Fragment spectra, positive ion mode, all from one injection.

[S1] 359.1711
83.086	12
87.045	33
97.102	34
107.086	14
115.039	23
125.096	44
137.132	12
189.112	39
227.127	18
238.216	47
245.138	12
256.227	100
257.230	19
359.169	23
Tentative composition C17H27O8+. A better scan would help confirm this. RT 3.3 min.
Peak formulas, by exact mass: 83.086 C6H11+ | 87.045 C4H7O2+ | 97.102 C7H13+ | 107.086 C8H11+ | 115.039 C5H7O3+ | 125.096 C8H13O+ | 137.132 C10H17+ | 189.112 C9H17O4+ | 227.127 C12H19O4+ | 245.138 C12H21O5+ | 359.169 precursor

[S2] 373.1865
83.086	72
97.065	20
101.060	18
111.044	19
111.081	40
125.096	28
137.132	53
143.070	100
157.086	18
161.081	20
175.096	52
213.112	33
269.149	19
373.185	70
Ion C18H29O8+, likely [M+H]+ of C18H28O8; structure open. RT 3.3 min.
Peak formulas, by exact mass: 83.086 C6H11+ | 97.065 C6H9O+ | 101.060 C5H9O2+ | 111.044 C6H7O2+ | 111.081 C7H11O+ | 125.096 C8H13O+ | 137.132 C10H17+ | 143.070 C7H11O3+ | 157.086 C8H13O3+ | 161.081 C7H13O4+ | 175.096 C8H15O4+ | 213.112 C11H17O4+ | 373.185 precursor

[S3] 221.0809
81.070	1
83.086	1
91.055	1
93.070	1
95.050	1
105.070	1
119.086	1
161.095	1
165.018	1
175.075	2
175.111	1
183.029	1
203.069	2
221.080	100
Ion C12H13O4+, likely [M+H]+ of C12H12O4; structure open. RT 3.5 min.
Peak formulas, by exact mass: 81.070 C6H9+ | 91.055 C7H7+ | 93.070 C7H9+ | 95.050 C6H7O+ | 105.070 C8H9+ | 119.086 C9H11+ | 165.018 C8H5O4+ | 175.075 C11H11O2+ | 221.080 precursor
Chance of each structure for C12H12O4 [M+H]+: CC1(C)CC(=O)c2cc(C(=O)O)ccc2O1 0.20 | 2,2-dimethyl-4-oxo-3H-chromene-5-carboxylic acid, CC1(C)CC(=O)c2c(cccc2C(=O)O)O1 0.03 | not listed 0.77

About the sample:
Listed for the study as a whole: Homo sapiens, environmental samples
MS platform: Orbitrap (Q-Exactive)
Study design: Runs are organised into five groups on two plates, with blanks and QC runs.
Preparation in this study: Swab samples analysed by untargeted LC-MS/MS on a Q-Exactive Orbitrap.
Material: swab
Accession: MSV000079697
